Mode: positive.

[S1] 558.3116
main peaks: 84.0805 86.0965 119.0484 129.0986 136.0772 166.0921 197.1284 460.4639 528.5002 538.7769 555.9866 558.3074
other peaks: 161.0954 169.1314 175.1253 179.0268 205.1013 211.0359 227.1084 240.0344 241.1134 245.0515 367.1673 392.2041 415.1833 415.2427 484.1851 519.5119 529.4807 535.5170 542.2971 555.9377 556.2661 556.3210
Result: Low-mass fragments fit 86.0965 C5H12N+, 84.0805 C5H10N+. Commonly read as 86.0965 (leucine or isoleucine immonium), 84.0805 (lysine or pipecolate immonium), though other structures fit. RT 2.2 min.

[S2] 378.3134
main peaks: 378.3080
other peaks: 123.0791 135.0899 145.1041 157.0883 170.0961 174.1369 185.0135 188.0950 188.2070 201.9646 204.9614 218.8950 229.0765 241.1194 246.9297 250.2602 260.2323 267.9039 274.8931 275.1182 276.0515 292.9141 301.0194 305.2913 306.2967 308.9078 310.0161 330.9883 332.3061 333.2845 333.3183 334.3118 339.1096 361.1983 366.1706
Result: Precursor loses CH2O2 to 332.3061. Low-mass fragments fit 170.0961 C12H12N+. RT 3.3 min.

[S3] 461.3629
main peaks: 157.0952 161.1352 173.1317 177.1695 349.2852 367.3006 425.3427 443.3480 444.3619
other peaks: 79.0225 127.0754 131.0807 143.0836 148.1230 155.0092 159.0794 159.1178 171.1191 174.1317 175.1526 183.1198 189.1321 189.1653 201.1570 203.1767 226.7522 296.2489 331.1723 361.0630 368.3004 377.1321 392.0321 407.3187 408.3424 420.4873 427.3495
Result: Ion formula C29H49O4+; adduct and structure open. RT 4.2 min.

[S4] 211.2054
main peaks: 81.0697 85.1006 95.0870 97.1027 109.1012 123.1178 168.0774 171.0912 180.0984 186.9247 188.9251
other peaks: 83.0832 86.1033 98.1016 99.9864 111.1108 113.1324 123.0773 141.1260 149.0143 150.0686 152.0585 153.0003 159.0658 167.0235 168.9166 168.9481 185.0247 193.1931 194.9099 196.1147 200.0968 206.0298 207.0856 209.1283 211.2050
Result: Tentative composition C14H27O+. Some main peaks are unassigned, so the spectrum may be mixed. RT 6.4 min.

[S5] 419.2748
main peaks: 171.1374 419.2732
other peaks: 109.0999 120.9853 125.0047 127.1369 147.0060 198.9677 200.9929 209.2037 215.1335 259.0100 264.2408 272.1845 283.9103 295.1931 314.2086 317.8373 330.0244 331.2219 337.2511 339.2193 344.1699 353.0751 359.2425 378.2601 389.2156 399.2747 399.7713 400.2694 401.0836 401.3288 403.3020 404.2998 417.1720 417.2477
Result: Ion formula C23H40NaO5+; adduct and structure open. Another ion of the same compound would help confirm this. RT 7.5 min.

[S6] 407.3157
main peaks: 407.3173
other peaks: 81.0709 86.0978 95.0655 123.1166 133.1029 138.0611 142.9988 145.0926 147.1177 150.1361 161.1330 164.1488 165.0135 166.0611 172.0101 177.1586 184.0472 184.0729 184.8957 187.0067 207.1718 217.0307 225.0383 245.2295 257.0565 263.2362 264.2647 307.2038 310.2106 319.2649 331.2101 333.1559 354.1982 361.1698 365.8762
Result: Low-mass fragments fit 123.1166 C9H15+, 81.0709 C6H9+. RT 8.5 min.

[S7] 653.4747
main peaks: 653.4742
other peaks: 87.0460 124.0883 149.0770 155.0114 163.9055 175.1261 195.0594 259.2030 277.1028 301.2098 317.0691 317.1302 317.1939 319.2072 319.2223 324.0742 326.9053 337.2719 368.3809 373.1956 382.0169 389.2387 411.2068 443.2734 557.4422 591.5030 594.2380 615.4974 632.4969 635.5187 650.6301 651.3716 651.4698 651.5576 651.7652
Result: Not annotated. RT 11.2 min.

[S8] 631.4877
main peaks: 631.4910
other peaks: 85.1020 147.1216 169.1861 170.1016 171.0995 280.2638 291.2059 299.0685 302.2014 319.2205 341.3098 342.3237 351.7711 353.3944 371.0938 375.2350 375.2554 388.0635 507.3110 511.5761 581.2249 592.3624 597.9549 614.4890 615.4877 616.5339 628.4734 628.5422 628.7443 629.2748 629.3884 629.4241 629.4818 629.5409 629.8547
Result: Tentative composition C39H67O6+. Another ion of the same compound would help confirm this. RT 11.5 min.

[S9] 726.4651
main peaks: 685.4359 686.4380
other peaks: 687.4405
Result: Tentative formulas, best first: C35H68NO14+ (score 0.51, explains 85%). RT 13.2 min.

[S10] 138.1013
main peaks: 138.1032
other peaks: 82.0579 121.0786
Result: Tentative composition C7H12N3+. This scan alone may not settle the call. RT 13.5 min.

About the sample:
Source: Mus musculus
Instrument: maXis
Study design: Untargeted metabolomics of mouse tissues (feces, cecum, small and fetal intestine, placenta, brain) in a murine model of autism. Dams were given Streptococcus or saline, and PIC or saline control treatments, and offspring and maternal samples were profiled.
Study: CalTech murine model autism study
